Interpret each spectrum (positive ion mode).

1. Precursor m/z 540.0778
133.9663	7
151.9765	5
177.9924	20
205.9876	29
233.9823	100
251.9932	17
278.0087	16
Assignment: Likely inorganic or metal-containing ion. (p = 0.80). Elutes at 1.4 min.

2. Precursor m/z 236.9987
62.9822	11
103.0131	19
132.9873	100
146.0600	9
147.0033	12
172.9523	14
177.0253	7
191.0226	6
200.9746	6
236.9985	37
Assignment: Likely inorganic or metal-containing ion. (p = 0.80). Elutes at 0.8 min.

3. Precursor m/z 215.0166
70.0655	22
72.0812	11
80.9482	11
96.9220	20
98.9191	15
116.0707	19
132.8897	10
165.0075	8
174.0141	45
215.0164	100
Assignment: No formula scored well. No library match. Elutes at 0.8 min.

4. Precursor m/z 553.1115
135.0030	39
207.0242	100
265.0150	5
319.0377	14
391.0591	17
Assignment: Losses from the precursor: C6H10O5 to 391.0591. No formula scored well. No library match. Elutes at 1.1 min.

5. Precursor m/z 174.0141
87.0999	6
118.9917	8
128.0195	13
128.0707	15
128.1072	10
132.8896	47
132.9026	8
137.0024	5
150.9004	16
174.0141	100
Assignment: No formula scored well. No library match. Elutes at 0.7 min.

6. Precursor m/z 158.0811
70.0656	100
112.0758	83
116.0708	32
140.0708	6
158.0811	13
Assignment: [M+H]+ of C7H11NO3, probably N-acetylproline, CC(=O)N1CCCC1C(=O)O. Class: Carboxylic acids and derivatives. A better scan would help confirm this. (p = 0.76). Elutes at 1.4 min.
Peaks:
70.0656 C4H8N+ pyrrolinium (proline/pyrrolidine immonium)
112.0758 C6H10NO+
116.0708 C5H10NO2+
140.0708 C7H10NO2+
158.0811 C7H12NO3+ precursor
Chance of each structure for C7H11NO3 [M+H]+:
N-acetylproline, CC(=O)N1CCCC1C(=O)O, p=0.76
none of these, p=0.24

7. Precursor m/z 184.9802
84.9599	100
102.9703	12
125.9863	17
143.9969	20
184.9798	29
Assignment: Likely inorganic or metal-containing ion. (p = 0.80). Elutes at 0.8 min.

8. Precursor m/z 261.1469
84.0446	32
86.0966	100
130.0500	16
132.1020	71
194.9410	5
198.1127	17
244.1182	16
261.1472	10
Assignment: Tentatively gamma-Glutamylleucine, CC(C)CC(NC(=O)CCC(N)C(=O)O)C(=O)O or a related isomer (C11H20N2O5, [M+H]+). (p = 0.66). Elutes at 1.6 min.
Peaks:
84.0446 C4H6NO+
86.0966 C5H12N+
130.0500 C5H8NO3+
132.1020 C6H14NO2+
198.1127 C10H16NO3+
244.1182 C11H18NO5+
261.1472 C11H21N2O5+ precursor
Chance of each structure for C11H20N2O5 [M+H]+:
gamma-Glutamylleucine, CC(C)CC(NC(=O)CCC(N)C(=O)O)C(=O)O, p=0.38
gamma-Glu-Ile, CCC(C)C(NC(=O)CCC(N)C(=O)O)C(=O)O, p=0.11
2-[[(4S)-4-amino-4-carboxybutanoyl]amino]hexanoic acid, CCCCC(NC(=O)CCC(N)C(=O)O)C(=O)O, p=0.03
none of these, p=0.48

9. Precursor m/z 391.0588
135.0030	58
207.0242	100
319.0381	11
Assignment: No formula scored well. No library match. Elutes at 1.1 min.

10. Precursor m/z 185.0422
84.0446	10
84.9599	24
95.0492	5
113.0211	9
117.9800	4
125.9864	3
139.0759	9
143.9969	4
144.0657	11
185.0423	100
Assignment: Tentative composition C6H10NaO5+. The call may need more than this one scan. Elutes at 1.3 min.

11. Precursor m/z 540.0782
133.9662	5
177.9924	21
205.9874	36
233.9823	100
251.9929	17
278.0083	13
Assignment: Likely inorganic or metal-containing ion. (p = 0.80). Elutes at 1.2 min.

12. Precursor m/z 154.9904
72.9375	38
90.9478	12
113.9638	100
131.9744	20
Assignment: Likely inorganic or metal-containing ion. (p = 0.80). Elutes at 1.7 min.

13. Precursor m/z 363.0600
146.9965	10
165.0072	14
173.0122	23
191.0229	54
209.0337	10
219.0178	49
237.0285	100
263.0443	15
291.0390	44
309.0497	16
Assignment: Likely metal adduct ion. (p = 0.80). Elutes at 1.1 min.

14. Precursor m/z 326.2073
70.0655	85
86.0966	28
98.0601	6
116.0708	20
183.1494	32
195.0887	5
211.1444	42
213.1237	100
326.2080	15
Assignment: Tentatively Ile-Pro-Pro, CCC(C)C(N)C(=O)N1CCCC1C(=O)N1CCCC1C(=O)O or a related isomer (C16H27N3O4, [M+H]+). Class: Polypeptides. (p = 0.57). Elutes at 1.3 min.
Peaks:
70.0655 C4H8N+
86.0966 C5H12N+
98.0601 C5H8NO+
116.0708 C5H10NO2+
183.1494 C10H19N2O+
211.1444 C11H19N2O2+
213.1237 C10H17N2O3+
326.2080 C16H28N3O4+ precursor
Chance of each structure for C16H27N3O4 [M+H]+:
Ile-Pro-Pro, CCC(C)C(N)C(=O)N1CCCC1C(=O)N1CCCC1C(=O)O, p=0.57
Leu-Pro-Pro, CC(C)CC(N)C(=O)N1CCCC1C(=O)N1CCCC1C(=O)O, p=0.13
none of these, p=0.30

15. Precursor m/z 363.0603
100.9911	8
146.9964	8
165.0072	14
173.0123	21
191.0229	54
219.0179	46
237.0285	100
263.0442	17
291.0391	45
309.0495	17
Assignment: Likely metal adduct ion. (p = 0.80). Elutes at 1.3 min.

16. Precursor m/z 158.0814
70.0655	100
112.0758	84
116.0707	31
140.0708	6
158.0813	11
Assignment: [M+H]+ of C7H11NO3, probably N-acetylproline, CC(=O)N1CCCC1C(=O)O. Class: Carboxylic acids and derivatives. (p = 0.82). Elutes at 1.3 min.
Peaks:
70.0655 C4H8N+ pyrrolinium (proline/pyrrolidine immonium)
112.0758 C6H10NO+
116.0707 C5H10NO2+
140.0708 C7H10NO2+
158.0813 C7H12NO3+ precursor
Chance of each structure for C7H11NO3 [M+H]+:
N-acetylproline, CC(=O)N1CCCC1C(=O)O, p=0.82
none of these, p=0.18

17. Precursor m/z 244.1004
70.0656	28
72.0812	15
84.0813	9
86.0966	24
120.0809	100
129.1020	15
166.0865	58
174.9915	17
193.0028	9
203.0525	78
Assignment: By mass alone: 166.0865 C9H12NO2+, 120.0809 C8H10N+, 86.0966 C5H12N+, 84.0813 C5H10N+, 72.0812 C4H10N+, 70.0656 C4H8N+. No formula scored well. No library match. Elutes at 1.0 min.

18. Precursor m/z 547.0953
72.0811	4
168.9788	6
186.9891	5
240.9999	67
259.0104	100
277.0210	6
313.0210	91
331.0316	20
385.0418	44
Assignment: Losses from the precursor: C6H10O5 to 385.0418. No formula scored well. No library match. Elutes at 1.2 min.

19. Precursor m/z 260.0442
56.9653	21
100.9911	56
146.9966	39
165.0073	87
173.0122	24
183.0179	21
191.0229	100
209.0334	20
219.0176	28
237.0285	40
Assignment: Probably not a sample metabolite as such: calcium adduct ion, CaC8H14NO6+. (p = 0.83). Elutes at 1.4 min.

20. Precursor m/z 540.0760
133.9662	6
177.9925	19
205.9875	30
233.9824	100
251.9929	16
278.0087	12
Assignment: Likely inorganic or metal-containing ion. (p = 0.80). Elutes at 1.2 min.

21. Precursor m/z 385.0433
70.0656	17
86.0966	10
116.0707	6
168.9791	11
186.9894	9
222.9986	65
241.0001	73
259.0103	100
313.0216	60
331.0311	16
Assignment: By mass alone: 116.0707 C5H10NO2+, 86.0966 C5H12N+, 70.0656 C4H8N+. No formula scored well. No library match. Elutes at 1.2 min.

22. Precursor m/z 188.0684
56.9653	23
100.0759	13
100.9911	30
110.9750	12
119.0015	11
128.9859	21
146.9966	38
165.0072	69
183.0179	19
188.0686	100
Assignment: Composition C9H11NNaO2+; not identified further. This ion alone may not settle the call. Some main peaks are unassigned, so the spectrum may be mixed. Elutes at 1.1 min.

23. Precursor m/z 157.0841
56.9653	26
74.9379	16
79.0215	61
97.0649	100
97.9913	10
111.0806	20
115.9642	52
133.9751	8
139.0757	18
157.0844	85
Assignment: By mass alone: 111.0806 C7H11O+, 97.0649 C6H9O+. No formula scored well. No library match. Elutes at 1.5 min.

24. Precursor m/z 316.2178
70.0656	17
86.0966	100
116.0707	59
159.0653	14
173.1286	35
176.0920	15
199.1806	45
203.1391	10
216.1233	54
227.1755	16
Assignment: By mass alone: 116.0707 C5H10NO2+, 86.0966 C5H12N+, 70.0656 C4H8N+. No formula scored well. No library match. Elutes at 1.4 min.

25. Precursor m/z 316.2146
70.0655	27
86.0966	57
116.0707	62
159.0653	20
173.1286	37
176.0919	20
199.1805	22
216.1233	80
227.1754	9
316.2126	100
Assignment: By mass alone: 116.0707 C5H10NO2+, 86.0966 C5H12N+, 70.0655 C4H8N+. No formula scored well. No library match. Elutes at 1.5 min.

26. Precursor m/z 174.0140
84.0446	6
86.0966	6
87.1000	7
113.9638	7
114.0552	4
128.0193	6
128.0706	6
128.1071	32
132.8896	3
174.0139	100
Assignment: No formula scored well. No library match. Elutes at 0.9 min.

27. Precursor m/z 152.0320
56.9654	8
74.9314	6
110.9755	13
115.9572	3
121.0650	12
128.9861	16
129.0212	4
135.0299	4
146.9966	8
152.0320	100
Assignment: Composition C5H7NNaO3+; not identified further. This ion alone may not settle the call. Elutes at 0.9 min.

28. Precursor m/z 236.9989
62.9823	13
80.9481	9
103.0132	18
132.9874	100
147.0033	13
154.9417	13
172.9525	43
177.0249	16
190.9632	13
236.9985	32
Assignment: Likely inorganic or metal-containing ion. A better scan would help confirm this. (p = 0.78). Elutes at 0.7 min.

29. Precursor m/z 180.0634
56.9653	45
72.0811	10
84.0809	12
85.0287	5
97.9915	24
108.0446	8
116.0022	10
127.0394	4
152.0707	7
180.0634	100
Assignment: Composition C7H11NNaO3+; not identified further. This ion alone may not settle the call. Elutes at 1.2 min.

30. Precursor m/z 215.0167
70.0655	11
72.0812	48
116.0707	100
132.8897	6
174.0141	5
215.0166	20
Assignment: No formula scored well. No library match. Elutes at 1.0 min.

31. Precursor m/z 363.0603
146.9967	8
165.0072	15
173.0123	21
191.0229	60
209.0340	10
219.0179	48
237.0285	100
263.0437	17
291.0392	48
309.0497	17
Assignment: Likely metal adduct ion. (p = 0.80). Elutes at 1.4 min.

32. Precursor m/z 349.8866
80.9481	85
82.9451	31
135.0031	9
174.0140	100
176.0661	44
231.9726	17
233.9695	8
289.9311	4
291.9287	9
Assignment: Likely inorganic or metal-containing ion. (p = 0.80). Elutes at 0.7 min.

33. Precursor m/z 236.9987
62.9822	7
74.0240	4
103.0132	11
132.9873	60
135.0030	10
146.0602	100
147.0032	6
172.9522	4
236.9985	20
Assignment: Likely inorganic or metal-containing ion. A better scan would help confirm this. (p = 0.78). Elutes at 0.9 min.

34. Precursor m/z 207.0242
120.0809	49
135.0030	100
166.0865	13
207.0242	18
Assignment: No formula scored well. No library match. Elutes at 1.1 min.

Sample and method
Mass spectrometer: Q Exactive
Extract: methanol-water 1:1
Material: Pickles
Method: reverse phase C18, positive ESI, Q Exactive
Data set: Burger ingredients common human diet
